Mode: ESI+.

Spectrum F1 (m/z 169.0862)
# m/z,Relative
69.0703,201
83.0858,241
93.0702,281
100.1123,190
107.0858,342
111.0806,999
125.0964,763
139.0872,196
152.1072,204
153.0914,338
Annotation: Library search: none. Formula: undetermined. Mass differences fit CO2 to 125.0964, C3H2O3 to 83.0858. By mass alone: 153.0914 C9H13O2+, 139.0872 C7H11N2O+, 125.0964 C8H13O+, 111.0806 C7H11O+, 107.0858 C8H11+, 93.0702 C7H9+, 83.0858 C6H11+, 69.0703 C5H9+. RT 132 s.

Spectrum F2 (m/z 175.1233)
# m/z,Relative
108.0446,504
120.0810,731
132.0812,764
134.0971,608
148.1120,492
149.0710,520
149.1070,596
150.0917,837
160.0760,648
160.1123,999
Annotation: The ion is C11H15N2+. RT 136 s.

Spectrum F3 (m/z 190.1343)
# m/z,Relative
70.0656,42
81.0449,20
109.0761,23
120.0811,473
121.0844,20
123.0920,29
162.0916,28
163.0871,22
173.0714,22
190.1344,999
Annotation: Ion C11H16N3+, likely [M+H]+ of C11H15N3; structure open. This scan alone may not settle the call. RT 130 s.
Fragment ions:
m/z 190.1344 C11H16N3+ precursor
m/z 120.0811 C8H10N+
m/z 109.0761 C6H9N2+
m/z 81.0449 C4H5N2+
m/z 70.0656 C4H8N+

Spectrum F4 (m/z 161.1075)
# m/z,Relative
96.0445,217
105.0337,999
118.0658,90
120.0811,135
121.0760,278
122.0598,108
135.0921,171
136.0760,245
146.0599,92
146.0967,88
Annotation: Ion formula probably C10H13N2+. This scan alone may not settle the call. Some main peaks are unassigned, so the spectrum may be mixed. RT 135 s.

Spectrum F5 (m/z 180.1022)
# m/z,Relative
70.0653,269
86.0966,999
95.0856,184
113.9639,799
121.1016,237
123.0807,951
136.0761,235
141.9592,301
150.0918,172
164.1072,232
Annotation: Ion C10H14NO2+, likely [M+H]+ of C10H13NO2; structure open. RT 140 s.
Fragment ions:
m/z 150.0918 C9H12NO+
m/z 136.0761 C8H10NO+
m/z 121.1016 C9H13+
m/z 95.0856 C7H11+
m/z 70.0653 C4H8N+

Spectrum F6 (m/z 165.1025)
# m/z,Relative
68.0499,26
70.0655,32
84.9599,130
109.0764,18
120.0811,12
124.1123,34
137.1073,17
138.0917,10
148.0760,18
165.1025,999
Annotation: Ion formula probably C9H13N2O+. RT 130 s.

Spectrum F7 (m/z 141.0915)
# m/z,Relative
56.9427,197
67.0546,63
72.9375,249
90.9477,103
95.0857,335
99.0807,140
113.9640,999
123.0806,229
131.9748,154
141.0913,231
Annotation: Ion C8H13O2+, likely [M+H]+ of C8H12O2; structure open. Some main peaks are unassigned, so the spectrum may be mixed. RT 132 s.

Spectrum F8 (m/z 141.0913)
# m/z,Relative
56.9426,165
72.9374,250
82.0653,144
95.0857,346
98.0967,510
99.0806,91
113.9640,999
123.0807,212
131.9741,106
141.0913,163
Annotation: Ion C8H13O2+, likely [M+H]+ of C8H12O2; structure open. Some main peaks are unassigned, so the spectrum may be mixed. RT 137 s.

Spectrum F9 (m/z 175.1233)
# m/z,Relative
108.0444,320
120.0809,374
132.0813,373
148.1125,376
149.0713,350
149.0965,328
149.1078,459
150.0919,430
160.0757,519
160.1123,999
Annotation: Ion formula probably C11H15N2+. RT 137 s.

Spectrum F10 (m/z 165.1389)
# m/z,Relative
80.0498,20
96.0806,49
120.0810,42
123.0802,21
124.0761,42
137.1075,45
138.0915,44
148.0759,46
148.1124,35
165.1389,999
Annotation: Ion formula probably C10H17N2+. RT 124 s.
Fragment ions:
m/z 165.1389 C10H17N2+ precursor
m/z 148.1124 C10H14N+
m/z 137.1075 C8H13N2+
m/z 120.0810 C8H10N+
m/z 96.0806 C6H10N+
m/z 80.0498 C5H6N+

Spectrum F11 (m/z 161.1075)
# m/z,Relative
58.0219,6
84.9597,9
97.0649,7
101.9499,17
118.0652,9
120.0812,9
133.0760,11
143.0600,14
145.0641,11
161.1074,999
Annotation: The ion is C10H13N2+. This scan alone may not settle the call. RT 140 s.

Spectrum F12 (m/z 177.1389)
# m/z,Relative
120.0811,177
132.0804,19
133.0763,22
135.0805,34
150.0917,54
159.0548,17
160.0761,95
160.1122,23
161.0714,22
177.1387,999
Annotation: Ion formula probably C11H17N2+. RT 124 s.
Fragment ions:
m/z 177.1387 C11H17N2+ precursor
m/z 160.1122 C11H14N+
m/z 133.0763 C8H9N2+
m/z 132.0804 C9H10N+
m/z 120.0811 C8H10N+

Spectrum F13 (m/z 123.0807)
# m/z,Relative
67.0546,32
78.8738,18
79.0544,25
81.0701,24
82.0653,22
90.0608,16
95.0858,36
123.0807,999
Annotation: Ion C8H11O+, likely [M+H]+ of C8H10O; structure open. RT 126 s.
Candidates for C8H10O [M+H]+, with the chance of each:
2-Phenylethanol, OCCc1ccccc1, p=0.07
2-Methylbenzyl alcohol, Cc1ccccc1CO, p=0.04
2,6-Xylenol, Cc1cccc(C)c1O, p=0.04
1-Phenylethanol, CC(O)c1ccccc1, p=0.03
not listed, p=0.82
Fragment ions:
m/z 95.0858 C7H11+
m/z 81.0701 C6H9+
m/z 79.0544 C6H7+
m/z 67.0546 C5H7+

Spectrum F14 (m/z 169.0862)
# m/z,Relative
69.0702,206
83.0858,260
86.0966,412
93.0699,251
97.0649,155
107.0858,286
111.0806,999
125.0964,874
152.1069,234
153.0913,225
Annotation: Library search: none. Formula: undetermined. Mass differences fit CO2 to 125.0964, C3H2O3 to 83.0858. By mass alone: 153.0913 C9H13O2+, 125.0964 C8H13O+, 111.0806 C7H11O+, 107.0858 C8H11+, 97.0649 C6H9O+, 93.0699 C7H9+, 83.0858 C6H11+, 69.0702 C5H9+. RT 138 s.

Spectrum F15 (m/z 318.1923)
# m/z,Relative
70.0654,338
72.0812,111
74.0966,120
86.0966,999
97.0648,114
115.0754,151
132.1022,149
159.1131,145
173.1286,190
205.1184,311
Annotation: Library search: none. Formula: undetermined. By mass alone: 159.1131 C7H15N2O2+, 132.1022 C6H14NO2+, 115.0754 C6H11O2+, 97.0648 C6H9O+, 86.0966 C5H12N+, 74.0966 C4H12N+, 72.0812 C4H10N+, 70.0654 C4H8N+. RT 128 s.

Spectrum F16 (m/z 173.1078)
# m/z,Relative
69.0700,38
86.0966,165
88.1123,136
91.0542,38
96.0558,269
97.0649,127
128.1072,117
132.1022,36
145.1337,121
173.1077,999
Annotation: Ion formula probably C11H13N2+. This scan alone may not settle the call. RT 134 s.

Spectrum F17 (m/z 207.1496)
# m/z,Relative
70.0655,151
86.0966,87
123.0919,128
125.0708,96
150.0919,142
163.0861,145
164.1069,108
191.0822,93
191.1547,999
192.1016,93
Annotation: Ion formula probably C12H19N2O+. This scan alone may not settle the call. RT 133 s.

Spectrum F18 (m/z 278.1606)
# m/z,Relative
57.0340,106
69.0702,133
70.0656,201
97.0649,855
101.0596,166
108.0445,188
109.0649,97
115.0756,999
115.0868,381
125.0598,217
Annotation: The ion is C12H24NO6+. This scan alone may not settle the call. RT 127 s.
Fragment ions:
m/z 125.0598 C7H9O2+
m/z 115.0756 C6H11O2+
m/z 109.0649 C7H9O+
m/z 101.0596 C5H9O2+
m/z 97.0649 C6H9O+
m/z 69.0702 C5H9+
m/z 57.0340 C3H5O+

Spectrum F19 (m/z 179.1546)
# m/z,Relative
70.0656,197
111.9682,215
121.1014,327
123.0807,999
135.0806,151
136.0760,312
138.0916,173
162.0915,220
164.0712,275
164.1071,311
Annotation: The ion is C11H19N2+. This scan alone may not settle the call. Some main peaks are unassigned, so the spectrum may be mixed. RT 135 s.

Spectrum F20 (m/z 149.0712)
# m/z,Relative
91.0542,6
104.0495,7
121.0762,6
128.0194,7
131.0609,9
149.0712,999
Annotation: Ion C8H9N2O+, likely [M+H]+ of C8H8N2O; structure open. RT 139 s.
Fragment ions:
m/z 149.0712 C8H9N2O+ precursor
m/z 131.0609 C8H7N2+
m/z 121.0762 C7H9N2+
m/z 104.0495 C7H6N+
m/z 91.0542 C7H7+

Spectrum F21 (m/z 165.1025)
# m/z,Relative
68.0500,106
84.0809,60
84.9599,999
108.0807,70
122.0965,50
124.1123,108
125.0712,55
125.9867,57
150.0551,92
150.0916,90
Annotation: Ion formula probably C9H13N2O+. This scan alone may not settle the call. Some main peaks are unassigned, so the spectrum may be mixed. RT 131 s.

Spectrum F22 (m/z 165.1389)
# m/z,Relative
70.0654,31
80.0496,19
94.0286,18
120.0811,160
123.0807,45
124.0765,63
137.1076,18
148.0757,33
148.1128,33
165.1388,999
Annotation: Ion formula probably C10H17N2+. RT 139 s.
Fragment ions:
m/z 165.1388 C10H17N2+ precursor
m/z 148.1128 C10H14N+
m/z 137.1076 C8H13N2+
m/z 120.0811 C8H10N+
m/z 80.0496 C5H6N+
m/z 70.0654 C4H8N+

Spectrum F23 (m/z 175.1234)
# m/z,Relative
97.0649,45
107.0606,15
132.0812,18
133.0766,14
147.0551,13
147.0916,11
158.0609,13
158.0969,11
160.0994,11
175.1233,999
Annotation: The ion is C11H15N2+. This scan alone may not settle the call. RT 130 s.
Fragment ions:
m/z 175.1233 C11H15N2+ precursor
m/z 160.0994 C10H12N2+•
m/z 158.0969 C11H12N+
m/z 147.0916 C9H11N2+
m/z 133.0766 C8H9N2+
m/z 132.0812 C9H10N+
m/z 107.0606 C6H7N2+

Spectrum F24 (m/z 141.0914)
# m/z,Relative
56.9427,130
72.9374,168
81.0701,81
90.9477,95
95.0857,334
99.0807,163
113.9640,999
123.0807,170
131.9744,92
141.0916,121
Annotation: Ion C8H13O2+, likely [M+H]+ of C8H12O2; structure open. Some main peaks are unassigned, so the spectrum may be mixed. RT 126 s.

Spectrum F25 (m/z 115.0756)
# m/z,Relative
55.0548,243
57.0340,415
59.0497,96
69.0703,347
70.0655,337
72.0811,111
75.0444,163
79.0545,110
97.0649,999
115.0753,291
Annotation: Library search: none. Formula: undetermined. Mass differences fit H2O to 97.0649, 2 H2O to 79.0545, CH2O2 to 69.0703, C2H4O2 to 55.0548. By mass alone: 97.0649 C6H9O+, 75.0444 C3H7O2+, 70.0655 C4H8N+, 69.0703 C5H9+, 59.0497 C3H7O+, 57.0340 C3H5O+, 55.0548 C4H7+. RT 136 s.

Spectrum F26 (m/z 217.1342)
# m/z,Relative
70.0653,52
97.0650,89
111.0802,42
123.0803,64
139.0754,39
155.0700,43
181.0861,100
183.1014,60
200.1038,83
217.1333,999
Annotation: Ion formula probably C13H17N2O+. This scan alone may not settle the call. RT 129 s.

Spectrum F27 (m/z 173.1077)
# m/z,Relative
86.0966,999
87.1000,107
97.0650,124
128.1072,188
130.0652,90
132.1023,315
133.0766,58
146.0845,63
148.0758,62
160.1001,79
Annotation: Ion formula probably C11H13N2+. RT 141 s.

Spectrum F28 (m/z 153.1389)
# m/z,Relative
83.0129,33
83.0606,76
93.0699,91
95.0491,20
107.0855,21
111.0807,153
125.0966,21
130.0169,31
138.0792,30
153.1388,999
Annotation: Ion formula probably C9H17N2+. This scan alone may not settle the call. RT 138 s.

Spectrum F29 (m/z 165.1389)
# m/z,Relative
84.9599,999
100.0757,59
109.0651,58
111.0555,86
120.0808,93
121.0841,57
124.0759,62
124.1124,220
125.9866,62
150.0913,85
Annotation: Ion formula probably C10H17N2+. This scan alone may not settle the call. Some main peaks are unassigned, so the spectrum may be mixed. RT 139 s.

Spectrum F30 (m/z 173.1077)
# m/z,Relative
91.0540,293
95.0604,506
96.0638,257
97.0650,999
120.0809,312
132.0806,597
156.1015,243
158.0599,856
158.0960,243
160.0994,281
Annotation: The ion is C11H13N2+. This scan alone may not settle the call. RT 125 s.

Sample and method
Source: Homo sapiens
Mass spectrometer: Q Exactive
Study design: Human teeth were cut into three sections, two of which were bleached with hydrogen peroxide or peroxymonosulfate until a similar whiteness change, while the third stayed as non-bleached control. Metabolite profiles of the extracts were compared by LC-MS/MS to see how the two bleaching agents change tooth molecular composition.
Run details: method: C18 LC-MS/MS positive mode DDA, Q Exactive; treatment: peroxymonosulfate bleaching; material: tooth crown (enamel and dentin)
Dataset: phase 3 300 human teeth samples
